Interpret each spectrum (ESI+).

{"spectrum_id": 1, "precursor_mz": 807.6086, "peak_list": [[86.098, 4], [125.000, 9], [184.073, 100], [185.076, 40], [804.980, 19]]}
Ion formula probably C47H85NO7P+. Elutes at 377 s.

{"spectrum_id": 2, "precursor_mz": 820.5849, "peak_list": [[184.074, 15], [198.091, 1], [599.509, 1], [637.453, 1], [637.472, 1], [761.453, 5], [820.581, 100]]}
Ion formula probably C47H83NO8P+. Estimated probability 0.82. Elutes at 378 s.
Assigned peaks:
- 184.074 C5H15NO4P+
- 820.581 C47H83NO8P+ (precursor)

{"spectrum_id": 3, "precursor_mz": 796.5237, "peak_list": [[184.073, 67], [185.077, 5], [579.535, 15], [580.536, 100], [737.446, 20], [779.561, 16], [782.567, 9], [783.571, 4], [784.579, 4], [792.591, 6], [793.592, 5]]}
A weak lead: PC 34:2, C42H80NO8P, [M+K]+. This ion alone may not settle the call. Estimated probability 0.67. Elutes at 388 s.
Assigned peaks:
- 579.535 C37H71O4+

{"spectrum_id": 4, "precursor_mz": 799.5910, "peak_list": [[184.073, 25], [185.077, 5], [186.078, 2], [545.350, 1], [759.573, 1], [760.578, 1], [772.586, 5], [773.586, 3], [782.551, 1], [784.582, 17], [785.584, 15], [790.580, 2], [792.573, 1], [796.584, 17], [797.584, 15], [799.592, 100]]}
Ion formula probably C44H84N2O8P+. This ion alone may not settle the call. Elutes at 395 s.

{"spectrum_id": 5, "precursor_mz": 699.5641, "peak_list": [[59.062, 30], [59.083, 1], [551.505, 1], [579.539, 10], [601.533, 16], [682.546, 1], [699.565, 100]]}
Reads as inorganic or metal-containing ion. Estimated probability 0.80. Elutes at 443 s.

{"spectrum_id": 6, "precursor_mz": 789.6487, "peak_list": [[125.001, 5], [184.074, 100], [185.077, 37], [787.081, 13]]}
Ion formula probably C44H90N2O7P+. Estimated probability 0.78. Elutes at 448 s.
Assigned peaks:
- 125.001 C2H6O4P+
- 184.074 C5H15NO4P+

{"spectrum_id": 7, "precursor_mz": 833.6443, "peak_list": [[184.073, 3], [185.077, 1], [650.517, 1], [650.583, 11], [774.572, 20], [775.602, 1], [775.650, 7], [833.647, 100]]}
Composition C47H91N2NaO6P+; not identified further. Estimated probability 0.99. Elutes at 464 s.

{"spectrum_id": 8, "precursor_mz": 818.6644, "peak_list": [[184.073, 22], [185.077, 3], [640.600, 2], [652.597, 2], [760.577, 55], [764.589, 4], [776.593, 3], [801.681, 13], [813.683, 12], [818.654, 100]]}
Ion formula probably C46H93NO8P+. Elutes at 490 s.

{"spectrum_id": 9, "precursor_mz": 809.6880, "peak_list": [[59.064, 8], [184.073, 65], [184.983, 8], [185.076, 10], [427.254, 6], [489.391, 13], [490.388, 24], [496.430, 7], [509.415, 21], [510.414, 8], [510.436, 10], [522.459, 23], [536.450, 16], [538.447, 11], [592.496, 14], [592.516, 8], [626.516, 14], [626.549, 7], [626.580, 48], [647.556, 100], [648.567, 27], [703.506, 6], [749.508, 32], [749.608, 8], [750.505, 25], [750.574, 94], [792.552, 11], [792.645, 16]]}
A weak lead: SM 43:2;O2, C48H95N2O6P, [M+H-H2O]+. Estimated probability 0.56. Elutes at 530 s.
Assigned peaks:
- 184.073 C5H15NO4P+
- 509.415 C31H58O3P+
- 647.556 C41H76O3P+
- 648.567 C37H79NO5P+

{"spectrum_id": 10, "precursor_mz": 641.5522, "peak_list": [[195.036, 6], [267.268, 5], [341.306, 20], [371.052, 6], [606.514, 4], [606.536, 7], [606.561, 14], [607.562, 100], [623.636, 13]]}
Reads as inorganic or metal-containing ion. Estimated probability 0.80. Elutes at 534 s.

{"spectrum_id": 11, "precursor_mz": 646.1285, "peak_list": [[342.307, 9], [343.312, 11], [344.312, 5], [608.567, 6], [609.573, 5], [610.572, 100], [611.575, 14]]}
Reads as inorganic or metal-containing ion. Estimated probability 0.65. Elutes at 535 s.

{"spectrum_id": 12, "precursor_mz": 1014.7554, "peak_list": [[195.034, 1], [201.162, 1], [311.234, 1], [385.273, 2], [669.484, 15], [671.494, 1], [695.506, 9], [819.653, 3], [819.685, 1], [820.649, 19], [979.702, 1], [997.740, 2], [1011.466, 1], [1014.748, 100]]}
Ion formula probably C67H100NO6+. A better scan would help confirm this. Estimated probability 0.89. Elutes at 579 s.
Assigned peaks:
- 385.273 C25H37O3+
- 669.484 C45H65O4+
- 695.506 C47H67O4+
- 820.649 C52H86NO6+
- 1014.748 C67H100NO6+ (precursor)

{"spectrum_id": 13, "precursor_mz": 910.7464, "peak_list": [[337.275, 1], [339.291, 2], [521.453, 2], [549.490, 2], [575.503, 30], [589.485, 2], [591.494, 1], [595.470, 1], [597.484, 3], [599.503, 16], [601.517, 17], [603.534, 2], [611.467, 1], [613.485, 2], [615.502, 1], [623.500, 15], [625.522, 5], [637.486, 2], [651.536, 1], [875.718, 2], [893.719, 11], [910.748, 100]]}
Ion C57H100NO7+, likely [M+NH4]+ of C57H96O7; structure open. Estimated probability 0.93. Elutes at 581 s.
Assigned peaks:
- 339.291 C21H39O3+
- 549.490 C35H65O4+
- 575.503 C37H67O4+
- 599.503 C39H67O4+
- 601.517 C39H69O4+
- 603.534 C39H71O4+
- 613.485 C39H65O5+
- 623.500 C41H67O4+
- 625.522 C41H69O4+
- 637.486 C41H65O5+
- 651.536 C43H71O4+
- 875.718 C57H95O6+ loss of H2O + NH3
- 893.719 C57H97O7+ loss of NH3
- 910.748 C57H100NO7+ (precursor)

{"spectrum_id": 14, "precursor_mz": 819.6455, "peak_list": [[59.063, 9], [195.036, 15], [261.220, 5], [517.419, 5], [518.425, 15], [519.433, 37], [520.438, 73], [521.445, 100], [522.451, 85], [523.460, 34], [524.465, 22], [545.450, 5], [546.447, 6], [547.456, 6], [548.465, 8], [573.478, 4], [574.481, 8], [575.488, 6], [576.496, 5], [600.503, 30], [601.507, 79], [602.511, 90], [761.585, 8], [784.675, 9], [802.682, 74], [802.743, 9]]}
Composition C51H88NaO6+; not identified further. This ion alone may not settle the call. Elutes at 583 s.

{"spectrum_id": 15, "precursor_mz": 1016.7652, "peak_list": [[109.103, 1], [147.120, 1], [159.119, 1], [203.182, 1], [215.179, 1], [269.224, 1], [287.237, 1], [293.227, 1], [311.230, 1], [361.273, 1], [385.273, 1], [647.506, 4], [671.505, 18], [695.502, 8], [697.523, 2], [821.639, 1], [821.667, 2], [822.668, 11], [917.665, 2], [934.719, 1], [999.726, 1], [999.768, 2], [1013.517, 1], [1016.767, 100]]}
Ion formula probably C67H102NO6+. This spectrum alone may not be enough to confirm it. Estimated probability 0.70. Elutes at 590 s.
Assigned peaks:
- 215.179 C16H23+
- 287.237 C20H31O+
- 293.227 C22H29+
- 361.273 C23H37O3+
- 385.273 C25H37O3+
- 647.506 C43H67O4+
- 671.505 C45H67O4+
- 695.502 C47H67O4+
- 821.639 C56H85O4+
- 821.667 C53H89O6+
- 822.668 C60H86O+•
- 917.665 C61H89O6+ loss of C6H13N
- 999.768 C67H101NO5+•
- 1016.767 C67H102NO6+ (precursor)

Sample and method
Source: Homo sapiens
Clinical group: healthy control
Method: positive mode QTOF
Material: fasted plasma
Dataset: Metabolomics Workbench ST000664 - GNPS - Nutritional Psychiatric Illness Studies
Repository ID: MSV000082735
